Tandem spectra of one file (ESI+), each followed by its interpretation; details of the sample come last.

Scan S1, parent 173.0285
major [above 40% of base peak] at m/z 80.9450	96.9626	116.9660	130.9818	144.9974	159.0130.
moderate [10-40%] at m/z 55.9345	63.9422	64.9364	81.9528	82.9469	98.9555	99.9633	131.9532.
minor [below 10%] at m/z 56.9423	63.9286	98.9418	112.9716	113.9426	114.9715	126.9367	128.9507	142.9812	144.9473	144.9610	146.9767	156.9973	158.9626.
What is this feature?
Likely inorganic or metal-containing ion. Estimated probability 0.80. Retention time: 317 s. CE 60.

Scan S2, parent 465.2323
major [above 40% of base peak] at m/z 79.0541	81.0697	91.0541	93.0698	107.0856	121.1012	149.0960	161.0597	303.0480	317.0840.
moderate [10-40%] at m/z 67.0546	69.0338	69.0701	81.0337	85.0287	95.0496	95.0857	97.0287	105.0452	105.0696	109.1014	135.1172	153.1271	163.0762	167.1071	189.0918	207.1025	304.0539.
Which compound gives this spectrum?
Ion formula probably C21H37O11+. Estimated probability 0.74. Retention time: 317 s. CE 60.
Assigned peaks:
  67.0546 C5H7+
  69.0338 C4H5O+
  69.0701 C5H9+
  79.0541 C6H7+
  81.0337 C5H5O+
  81.0697 C6H9+
  85.0287 C4H5O2+
  91.0541 C7H7+
  93.0698 C7H9+
  95.0496 C6H7O+
  95.0857 C7H11+
  97.0287 C5H5O2+
  105.0696 C8H9+
  107.0856 C8H11+
  109.1014 C8H13+
  121.1012 C9H13+
  135.1172 C10H15+
  149.0960 C10H13O+
  153.1271 C10H17O+
  161.0597 C10H9O2+
  163.0762 C10H11O2+
  167.1071 C10H15O2+
  189.0918 C12H13O2+

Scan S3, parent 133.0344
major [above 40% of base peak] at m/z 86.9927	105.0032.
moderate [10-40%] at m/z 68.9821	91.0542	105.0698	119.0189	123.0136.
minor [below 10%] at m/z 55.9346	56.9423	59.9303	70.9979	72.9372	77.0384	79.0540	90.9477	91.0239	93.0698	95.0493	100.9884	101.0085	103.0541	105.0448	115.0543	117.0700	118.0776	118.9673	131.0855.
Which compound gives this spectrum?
Reads as magnesium adduct ion (MgC3H9O4+). Estimated probability 0.97. Retention time: 319 s. CE 60.

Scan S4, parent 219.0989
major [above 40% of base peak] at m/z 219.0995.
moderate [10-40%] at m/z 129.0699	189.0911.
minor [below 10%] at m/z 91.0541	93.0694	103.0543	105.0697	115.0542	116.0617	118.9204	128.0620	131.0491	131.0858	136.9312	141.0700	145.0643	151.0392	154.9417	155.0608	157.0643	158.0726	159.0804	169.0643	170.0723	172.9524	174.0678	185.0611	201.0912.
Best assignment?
[M+Na]+ of C11H16O3, probably Loliolide, CC1(C)CC(O)CC2(C)OC(=O)C=C12. This ion alone may not settle the call. Estimated probability 0.82. Retention time: 318 s. CE 60.
Assigned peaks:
  91.0541 C7H7+
  93.0694 C7H9+
  103.0543 C8H7+
  105.0697 C8H9+
  115.0542 C9H7+
  116.0617 C9H8+•
  128.0620 C10H8+•
  129.0699 C10H9+ loss of CH7NaO3
  131.0491 C9H7O+ loss of C2H9NaO2
  131.0858 C10H11+ loss of CH5NaO3
  141.0700 C11H9+ loss of H7NaO3
  145.0643 C10H9O+ loss of CH7NaO2
  159.0804 C11H11O+ loss of H5NaO2
  219.0995 C11H16NaO3+ precursor

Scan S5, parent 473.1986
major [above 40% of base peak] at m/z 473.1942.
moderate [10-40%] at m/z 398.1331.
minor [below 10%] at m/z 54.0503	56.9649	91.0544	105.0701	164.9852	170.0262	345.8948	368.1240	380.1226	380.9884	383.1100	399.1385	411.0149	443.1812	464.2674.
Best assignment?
Fragments with one fitting formula: 105.0701 C8H9+, 91.0544 C7H7+. No formula scored well. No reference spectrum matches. The spectrum may be mixed. Retention time: 320 s. CE 60.

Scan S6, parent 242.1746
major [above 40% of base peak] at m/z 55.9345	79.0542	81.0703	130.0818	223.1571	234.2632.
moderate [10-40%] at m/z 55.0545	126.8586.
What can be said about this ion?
Ion formula probably C13H24NO3+. A better scan would help confirm this. Some main peaks are unassigned, so the spectrum may be mixed. Retention time: 322 s. CE 60.

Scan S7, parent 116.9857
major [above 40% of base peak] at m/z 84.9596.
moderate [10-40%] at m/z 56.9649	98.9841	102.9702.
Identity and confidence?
Likely inorganic or metal-containing ion. Estimated probability 0.80. Retention time: 314 s. CE 60.

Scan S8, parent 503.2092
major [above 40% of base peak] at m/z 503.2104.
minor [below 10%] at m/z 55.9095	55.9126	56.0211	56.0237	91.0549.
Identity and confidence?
Composition C21H36NaO12+; not identified further. A better scan would help confirm this. Retention time: 318 s. CE 60.

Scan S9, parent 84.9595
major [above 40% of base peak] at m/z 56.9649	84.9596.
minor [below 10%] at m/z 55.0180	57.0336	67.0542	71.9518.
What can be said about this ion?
Likely inorganic or metal-containing ion. Estimated probability 0.80. Retention time: 316 s. CE 60.

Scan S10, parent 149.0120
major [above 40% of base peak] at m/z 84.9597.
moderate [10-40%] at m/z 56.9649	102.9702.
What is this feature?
Reads as calcium adduct ion (CaC3H9O4+). Estimated probability 0.96. Retention time: 314 s. CE 60.

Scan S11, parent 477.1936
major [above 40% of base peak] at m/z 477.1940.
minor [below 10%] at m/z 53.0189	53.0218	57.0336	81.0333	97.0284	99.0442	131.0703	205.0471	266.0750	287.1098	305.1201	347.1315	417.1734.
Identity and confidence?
Mass differences fit C2H4O2 to 417.1734. Ranked ion formulas (unconfirmed): C19H34NaO12+ (76% of fragment height); C25H33O7S+ (75% of fragment height). Top candidate: [M+Na]+ of C19H34O12. If C19H34NaO12+: main product ions: 417.1734 C17H30NaO10+, 347.1315 C13H24NaO9+, 305.1201 C11H22NaO8+, 287.1098 C11H20NaO7+, 131.0703 C6H11O3+, 99.0442 C5H7O2+, 97.0284 C5H5O2+, 81.0333 C5H5O+, 57.0336 C3H5O+. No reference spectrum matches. Retention time: 316 s. CE 60.

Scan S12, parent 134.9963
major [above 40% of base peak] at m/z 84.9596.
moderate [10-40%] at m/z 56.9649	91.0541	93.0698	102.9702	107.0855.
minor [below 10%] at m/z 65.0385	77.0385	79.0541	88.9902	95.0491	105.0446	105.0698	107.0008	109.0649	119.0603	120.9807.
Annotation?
Likely inorganic or metal-containing ion. Estimated probability 0.80. The spectrum may be mixed. Retention time: 315 s. CE 60.

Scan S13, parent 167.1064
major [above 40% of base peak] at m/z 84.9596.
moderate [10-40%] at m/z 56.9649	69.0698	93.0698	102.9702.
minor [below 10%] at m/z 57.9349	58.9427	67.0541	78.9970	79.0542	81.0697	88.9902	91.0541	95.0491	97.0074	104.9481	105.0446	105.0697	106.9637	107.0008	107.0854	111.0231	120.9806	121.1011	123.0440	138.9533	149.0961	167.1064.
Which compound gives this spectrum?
Ion C10H15O2+, likely [M+H]+ of C10H14O2; structure open. Some main peaks are unassigned, so the spectrum may be mixed. Retention time: 318 s. CE 60.

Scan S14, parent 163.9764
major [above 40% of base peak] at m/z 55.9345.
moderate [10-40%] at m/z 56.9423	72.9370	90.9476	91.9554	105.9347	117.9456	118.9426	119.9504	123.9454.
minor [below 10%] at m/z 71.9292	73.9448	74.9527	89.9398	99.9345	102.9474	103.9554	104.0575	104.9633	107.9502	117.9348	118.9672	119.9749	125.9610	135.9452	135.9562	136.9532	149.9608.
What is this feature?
Likely inorganic or metal-containing ion. Estimated probability 0.80. Retention time: 317 s. CE 60.

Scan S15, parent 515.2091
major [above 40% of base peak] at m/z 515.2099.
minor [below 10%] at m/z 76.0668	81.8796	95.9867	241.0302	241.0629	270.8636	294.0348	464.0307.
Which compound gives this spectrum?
Ion formula probably C22H36NaO12+. A better scan would help confirm this. Retention time: 319 s. CE 60.

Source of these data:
Organism or sample type: Quercus ilex
Mass spectrometer: Thermo Q Exactive Orbitrap
Study design: Holm oak seedlings from two populations were either kept well watered and uninoculated or exposed to combined stress (Phytophthora cinnamomi inoculation plus withheld water). Leaf metabolomes were compared on day 12 to find pathways tied to pathogen and drought response.
Material: leaf
Method: positive mode
Treatment: control (watered, not inoculated)
Time: day 12
Sample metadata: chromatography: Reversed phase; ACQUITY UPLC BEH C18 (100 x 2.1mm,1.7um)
Dataset: Untargeted metabolomics of Quercus ilex seedlings under drought and Phytophthora cinnamomi inoculation stresses
